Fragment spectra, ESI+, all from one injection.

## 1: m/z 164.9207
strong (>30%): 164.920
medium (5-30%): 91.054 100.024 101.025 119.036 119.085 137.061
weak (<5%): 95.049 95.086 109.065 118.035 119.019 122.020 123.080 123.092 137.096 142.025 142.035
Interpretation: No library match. Formula: undetermined. Retention 0.7 min.

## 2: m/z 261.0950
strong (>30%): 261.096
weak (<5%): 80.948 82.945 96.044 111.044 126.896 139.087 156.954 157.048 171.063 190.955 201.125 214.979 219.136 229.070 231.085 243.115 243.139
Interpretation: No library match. Formula: undetermined. Neutral losses: CH2O to 231.085. Low-mass fragments fit 139.087 C7H11N2O+, 111.044 C6H7O2+, 96.044 C5H6NO+. Retention 0.7 min.

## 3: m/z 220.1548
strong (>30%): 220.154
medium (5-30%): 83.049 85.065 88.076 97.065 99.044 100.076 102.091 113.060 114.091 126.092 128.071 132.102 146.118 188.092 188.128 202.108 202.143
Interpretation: Likely formula C10H21NO4 ([M+H]+, ion C10H22NO4+). Estimated probability 0.86. Retention 0.7 min.
Peak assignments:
  m/z 83.049 C5H7O+ (loss of C5H15NO3)
  m/z 85.065 C5H9O+ (loss of C5H13NO3)
  m/z 88.076 C4H10NO+ (loss of C6H12O3)
  m/z 97.065 C6H9O+ (loss of C4H13NO3)
  m/z 99.044 C5H7O2+ (loss of C5H15NO2)
  m/z 100.076 C5H10NO+ (loss of C5H12O3)
  m/z 102.091 C5H12NO+ (loss of C5H10O3)
  m/z 113.060 C6H9O2+ (loss of C4H13NO2)
  m/z 114.091 C6H12NO+ (loss of C4H10O3)
  m/z 126.092 C7H12NO+ (loss of C3H10O3)
  m/z 132.102 C6H14NO2+ (loss of C4H8O2)
  m/z 146.118 C7H16NO2+ (loss of C3H6O2)
  m/z 188.128 C9H18NO3+ (loss of CH4O)
  m/z 220.154 C10H22NO4+ (precursor)

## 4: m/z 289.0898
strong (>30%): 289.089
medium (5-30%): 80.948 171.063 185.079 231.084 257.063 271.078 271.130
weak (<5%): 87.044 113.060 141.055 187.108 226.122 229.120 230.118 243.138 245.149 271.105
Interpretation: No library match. Formula: undetermined. Neutral losses: CH4O to 257.063. Low-mass fragments fit 113.060 C6H9O2+, 87.044 C4H7O2+. Retention 0.7 min.

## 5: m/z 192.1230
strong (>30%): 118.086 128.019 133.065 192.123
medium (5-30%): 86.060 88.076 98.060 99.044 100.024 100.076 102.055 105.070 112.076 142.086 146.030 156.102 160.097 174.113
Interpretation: Best ion formula, uncertain: C8H18NO4+. Estimated probability 0.80. Retention 0.7 min.
Peak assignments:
  m/z 86.060 C4H8NO+ (loss of C4H10O3)
  m/z 88.076 C4H10NO+ (loss of C4H8O3)
  m/z 98.060 C5H8NO+ (loss of C3H10O3)
  m/z 99.044 C5H7O2+ (loss of C3H11NO2)
  m/z 100.076 C5H10NO+ (loss of C3H8O3)
  m/z 102.055 C4H8NO2+ (loss of C4H10O2)
  m/z 112.076 C6H10NO+ (loss of C2H8O3)
  m/z 118.086 C5H12NO2+ (loss of C3H6O2)
  m/z 142.086 C7H12NO2+ (loss of CH6O2)
  m/z 156.102 C8H14NO2+ (loss of 2 H2O)
  m/z 160.097 C7H14NO3+ (loss of CH4O)
  m/z 174.113 C8H16NO3+ (loss of H2O)
  m/z 192.123 C8H18NO4+ (precursor)

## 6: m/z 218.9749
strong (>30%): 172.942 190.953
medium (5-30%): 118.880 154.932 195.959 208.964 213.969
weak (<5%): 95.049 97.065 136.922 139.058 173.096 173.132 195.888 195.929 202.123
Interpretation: Likely inorganic or metal-containing ion. Estimated probability 0.80. Retention 0.8 min.

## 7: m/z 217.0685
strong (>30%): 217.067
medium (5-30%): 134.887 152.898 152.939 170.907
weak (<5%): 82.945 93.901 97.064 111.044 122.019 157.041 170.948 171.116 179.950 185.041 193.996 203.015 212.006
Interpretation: Best ion formula, uncertain: C7H14NaO6+. This scan alone may not settle the call. Retention 0.8 min.

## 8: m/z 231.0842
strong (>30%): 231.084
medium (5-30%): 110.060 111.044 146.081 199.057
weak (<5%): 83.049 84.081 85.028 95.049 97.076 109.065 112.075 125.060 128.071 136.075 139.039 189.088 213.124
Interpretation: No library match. Formula: undetermined. Neutral losses: CH4O to 199.057. Low-mass fragments fit 139.039 C7H7O3+, 136.075 C8H10NO+, 128.071 C6H10NO2+, 112.075 C6H10NO+, 110.060 C6H8NO+, 97.076 C5H9N2+, 95.049 C6H7O+, 84.081 C5H10N+. Retention 0.9 min.

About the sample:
Source given for the study: environmental samples
Mass spectrometer: Q Exactive
Sample: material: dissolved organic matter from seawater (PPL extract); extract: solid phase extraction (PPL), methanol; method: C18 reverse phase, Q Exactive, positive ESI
Title: Lab ETNP 2017 and 2018
Repository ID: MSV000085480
